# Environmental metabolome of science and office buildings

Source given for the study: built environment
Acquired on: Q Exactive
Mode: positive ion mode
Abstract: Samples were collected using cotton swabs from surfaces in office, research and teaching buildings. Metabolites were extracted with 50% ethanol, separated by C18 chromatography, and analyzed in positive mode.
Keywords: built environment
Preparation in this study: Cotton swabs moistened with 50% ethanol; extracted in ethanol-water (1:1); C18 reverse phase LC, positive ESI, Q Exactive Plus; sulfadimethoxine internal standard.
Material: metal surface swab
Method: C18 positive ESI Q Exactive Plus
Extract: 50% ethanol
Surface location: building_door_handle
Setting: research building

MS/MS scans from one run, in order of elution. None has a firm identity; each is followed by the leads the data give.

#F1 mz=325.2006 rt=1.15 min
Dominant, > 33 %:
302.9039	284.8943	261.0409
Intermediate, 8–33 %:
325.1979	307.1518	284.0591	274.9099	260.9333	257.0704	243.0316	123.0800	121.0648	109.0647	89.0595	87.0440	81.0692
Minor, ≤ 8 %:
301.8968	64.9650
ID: Ion formula probably C18H29O5+. This spectrum alone may not be enough to confirm it.

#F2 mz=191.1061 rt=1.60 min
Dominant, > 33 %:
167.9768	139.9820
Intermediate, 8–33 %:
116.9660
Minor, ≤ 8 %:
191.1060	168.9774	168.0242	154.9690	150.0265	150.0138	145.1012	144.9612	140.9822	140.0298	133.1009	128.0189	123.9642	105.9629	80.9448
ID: Ion formula probably C12H15O2+. Possibly formed in the source. Much of the strong signal is not assigned to this ion.

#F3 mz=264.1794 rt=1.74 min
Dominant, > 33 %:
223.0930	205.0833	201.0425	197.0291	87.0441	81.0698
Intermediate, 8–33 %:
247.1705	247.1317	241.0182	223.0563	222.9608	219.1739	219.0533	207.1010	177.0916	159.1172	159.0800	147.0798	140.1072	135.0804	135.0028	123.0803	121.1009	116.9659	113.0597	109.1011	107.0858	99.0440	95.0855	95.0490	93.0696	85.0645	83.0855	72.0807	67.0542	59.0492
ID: Low-mass fragments fit 159.1172 C12H15+, 121.1009 C9H13+, 109.1011 C8H13+, 107.0858 C8H11+, 95.0855 C7H11+, 93.0696 C7H9+, 87.0441 C4H7O2+, 85.0645 C5H9O+, 83.0855 C6H11+, 81.0698 C6H9+, 72.0807 C4H10N+, 67.0542 C5H7+, 59.0492 C3H7O+. Formula: undetermined. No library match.

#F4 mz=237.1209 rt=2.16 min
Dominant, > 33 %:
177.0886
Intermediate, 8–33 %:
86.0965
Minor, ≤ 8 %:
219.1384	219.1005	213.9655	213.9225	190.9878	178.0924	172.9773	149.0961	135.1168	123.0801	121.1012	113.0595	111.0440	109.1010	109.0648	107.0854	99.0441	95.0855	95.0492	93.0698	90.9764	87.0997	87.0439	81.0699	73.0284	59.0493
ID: Ion C10H18N2NaO3+, likely [M+Na]+ of C10H18N2O3; structure open. Another ion of the same compound would help confirm this. (p = 0.84).
Peak assignments: m/z 177.0886 C9H14NaO2+ loss of CH4N2O; m/z 113.0595 C6H9O2+; m/z 109.0648 C7H9O+; m/z 95.0855 C7H11+; m/z 95.0492 C6H7O+; m/z 87.0439 C4H7O2+; m/z 86.0965 C5H12N+

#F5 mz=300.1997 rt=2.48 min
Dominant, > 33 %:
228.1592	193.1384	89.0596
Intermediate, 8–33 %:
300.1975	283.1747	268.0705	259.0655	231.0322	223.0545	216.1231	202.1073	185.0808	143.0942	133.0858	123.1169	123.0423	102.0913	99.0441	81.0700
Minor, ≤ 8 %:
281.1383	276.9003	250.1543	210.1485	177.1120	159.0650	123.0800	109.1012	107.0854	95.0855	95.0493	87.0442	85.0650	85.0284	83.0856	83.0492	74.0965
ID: Ion formula probably C12H30NO7+. This scan alone may not settle the call. (p = 0.77).
Peak assignments: m/z 283.1747 C12H27O7+ loss of NH3; m/z 228.1592 C12H22NO3+ loss of H8O4; m/z 216.1231 C10H18NO4+ loss of C2H12O3; m/z 210.1485 C12H20NO2+ loss of H10O5; m/z 202.1073 C9H16NO4+ loss of C3H14O3; m/z 159.0650 C7H11O4+; m/z 133.0858 C6H13O3+; m/z 123.1169 C9H15+; m/z 99.0441 C5H7O2+; m/z 95.0855 C7H11+; m/z 95.0493 C6H7O+; m/z 89.0596 C4H9O2+; m/z 85.0650 C5H9O+; m/z 81.0700 C6H9+

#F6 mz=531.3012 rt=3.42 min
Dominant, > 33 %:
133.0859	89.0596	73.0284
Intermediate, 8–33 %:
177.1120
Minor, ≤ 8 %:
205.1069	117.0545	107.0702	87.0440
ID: Ion formula probably C23H47O13+. (p = 0.70).
Peak assignments: m/z 205.1069 C9H17O5+; m/z 177.1120 C8H17O4+; m/z 133.0859 C6H13O3+; m/z 89.0596 C4H9O2+; m/z 87.0440 C4H7O2+; m/z 73.0284 C3H5O2+
Possible structures for C23H46O13 [M+H]+ (probability): O=C(O)CCOCCOCCOCCOCCOCCOCCOCCOCCOCCOCCO, p=0.11; O=COCCOCCOCCOCCOCCOCCOCCOCCOCCOCCOCCO (in silico), p=0.07; COC(=O)COCCOCCOCCOCCOCCOCCOCCOCCOCCOCCO, p=0.06; something else, p=0.76

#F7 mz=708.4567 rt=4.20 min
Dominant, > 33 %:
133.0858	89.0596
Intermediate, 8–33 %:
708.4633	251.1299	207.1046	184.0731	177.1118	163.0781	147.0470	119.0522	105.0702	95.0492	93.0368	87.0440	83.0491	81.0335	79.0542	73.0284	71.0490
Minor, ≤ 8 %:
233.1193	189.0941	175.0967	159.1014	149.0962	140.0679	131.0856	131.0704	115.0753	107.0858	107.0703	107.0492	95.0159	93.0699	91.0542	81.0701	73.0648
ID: Low-mass fragments fit 159.1014 C8H15O3+, 133.0858 C6H13O3+, 131.0856 C10H11+, 131.0704 C6H11O3+, 115.0753 C6H11O2+, 107.0492 C7H7O+, 105.0702 C8H9+, 95.0492 C6H7O+, 93.0699 C7H9+, 91.0542 C7H7+, 89.0596 C4H9O2+, 87.0440 C4H7O2+, 83.0491 C5H7O+, 81.0335 C5H5O+, 79.0542 C6H7+, 73.0284 C3H5O2+, 71.0490 C4H7O+. Formula: undetermined. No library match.

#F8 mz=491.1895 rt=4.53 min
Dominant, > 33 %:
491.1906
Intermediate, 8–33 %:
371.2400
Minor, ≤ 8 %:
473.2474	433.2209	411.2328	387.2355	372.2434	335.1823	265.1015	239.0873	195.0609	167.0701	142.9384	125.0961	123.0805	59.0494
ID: Neutral losses: SO3 to 411.2328. Low-mass fragments fit 59.0494 C3H7O+. Formula: undetermined. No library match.

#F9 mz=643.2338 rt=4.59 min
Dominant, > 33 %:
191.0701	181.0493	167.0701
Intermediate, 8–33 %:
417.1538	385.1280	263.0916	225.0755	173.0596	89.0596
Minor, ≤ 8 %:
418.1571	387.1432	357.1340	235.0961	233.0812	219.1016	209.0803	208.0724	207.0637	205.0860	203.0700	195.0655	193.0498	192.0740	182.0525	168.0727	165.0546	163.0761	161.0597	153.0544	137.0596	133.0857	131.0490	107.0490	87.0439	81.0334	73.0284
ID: Ion C33H39O13+, likely [M+H]+ of C33H38O13; structure open. (p = 0.88).
Peak assignments: m/z 417.1538 C22H25O8+; m/z 387.1432 C21H23O7+; m/z 385.1280 C21H21O7+; m/z 357.1340 C20H21O6+; m/z 263.0916 C14H15O5+; m/z 235.0961 C13H15O4+; m/z 233.0812 C13H13O4+; m/z 225.0755 C11H13O5+; m/z 219.1016 C13H15O3+; m/z 205.0860 C12H13O3+; m/z 191.0701 C11H11O3+; m/z 181.0493 C9H9O4+; m/z 173.0596 C11H9O2+; m/z 167.0701 C9H11O3+; m/z 163.0761 C10H11O2+; m/z 137.0596 C8H9O2+; m/z 133.0857 C6H13O3+; m/z 131.0490 C9H7O+; m/z 107.0490 C7H7O+; m/z 89.0596 C4H9O2+; m/z 87.0439 C4H7O2+

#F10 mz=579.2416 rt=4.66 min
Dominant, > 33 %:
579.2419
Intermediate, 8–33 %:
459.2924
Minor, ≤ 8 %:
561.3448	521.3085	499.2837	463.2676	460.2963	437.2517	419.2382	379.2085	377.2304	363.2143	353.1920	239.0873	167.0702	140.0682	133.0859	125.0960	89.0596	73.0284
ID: Low-mass fragments fit 133.0859 C6H13O3+, 89.0596 C4H9O2+. Formula: undetermined. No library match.

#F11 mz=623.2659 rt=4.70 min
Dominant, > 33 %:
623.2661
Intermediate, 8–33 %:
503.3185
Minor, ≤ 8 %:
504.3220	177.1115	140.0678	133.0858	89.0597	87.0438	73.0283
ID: Low-mass fragments fit 133.0858 C6H13O3+, 89.0597 C4H9O2+. Formula: undetermined. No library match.

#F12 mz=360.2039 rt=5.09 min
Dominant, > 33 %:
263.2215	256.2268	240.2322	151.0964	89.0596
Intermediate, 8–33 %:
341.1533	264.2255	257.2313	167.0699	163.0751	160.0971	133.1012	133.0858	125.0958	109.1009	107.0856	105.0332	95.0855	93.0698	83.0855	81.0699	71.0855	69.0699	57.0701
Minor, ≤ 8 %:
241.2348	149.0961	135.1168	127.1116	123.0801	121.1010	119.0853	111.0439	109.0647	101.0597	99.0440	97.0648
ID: Low-mass fragments fit 160.0971 C7H14NO3+, 151.0964 C6H15O4+, 149.0961 C10H13O+, 135.1168 C10H15+, 133.1012 C10H13+, 133.0858 C6H13O3+, 127.1116 C8H15O+, 125.0958 C8H13O+, 123.0801 C8H11O+, 121.1010 C9H13+, 119.0853 C9H11+, 111.0439 C6H7O2+, 109.1009 C8H13+, 109.0647 C7H9O+, 107.0856 C8H11+, 101.0597 C5H9O2+, 99.0440 C5H7O2+, 97.0648 C6H9O+, 95.0855 C7H11+, 93.0698 C7H9+, 89.0596 C4H9O2+, 83.0855 C6H11+, 81.0699 C6H9+, 71.0855 C5H11+, 69.0699 C5H9+, 57.0701 C4H9+. Candidate ion formulas, none certain: C16H31N3O4P+, score 0.27. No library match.

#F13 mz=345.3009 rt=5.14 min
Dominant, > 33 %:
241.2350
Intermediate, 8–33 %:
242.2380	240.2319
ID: Ion formula probably C19H39N2O3+. What was isolated is the M+2 isotope of that ion.

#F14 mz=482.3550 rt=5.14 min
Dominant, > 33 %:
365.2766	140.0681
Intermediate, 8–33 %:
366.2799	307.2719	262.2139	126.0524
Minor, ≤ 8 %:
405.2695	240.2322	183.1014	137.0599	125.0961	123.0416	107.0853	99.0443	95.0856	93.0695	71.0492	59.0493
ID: Low-mass fragments fit 125.0961 C8H13O+, 99.0443 C5H7O2+. Formula: undetermined. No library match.

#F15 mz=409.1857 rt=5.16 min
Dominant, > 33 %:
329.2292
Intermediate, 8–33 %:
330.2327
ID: Ion C16H34NaO8S+, likely [M+Na]+ of C16H34O8S; structure open. Another ion of the same compound would help confirm this. (p = 0.89).
Peak assignments: m/z 329.2292 C16H34NaO5+ loss of SO3

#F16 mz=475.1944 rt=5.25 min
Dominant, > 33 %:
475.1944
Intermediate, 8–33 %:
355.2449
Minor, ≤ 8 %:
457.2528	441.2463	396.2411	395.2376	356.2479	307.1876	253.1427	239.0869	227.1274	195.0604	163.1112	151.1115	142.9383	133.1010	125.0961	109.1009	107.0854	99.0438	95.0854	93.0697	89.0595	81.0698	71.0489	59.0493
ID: Neutral losses: SO3 to 395.2376. Low-mass fragments fit 151.1115 C10H15O+, 133.1010 C10H13+, 125.0961 C8H13O+, 109.1009 C8H13+, 107.0854 C8H11+, 99.0438 C5H7O2+, 95.0854 C7H11+, 93.0697 C7H9+, 89.0595 C4H9O2+, 81.0698 C6H9+, 71.0489 C4H7O+, 59.0493 C3H7O+. Formula: undetermined. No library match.
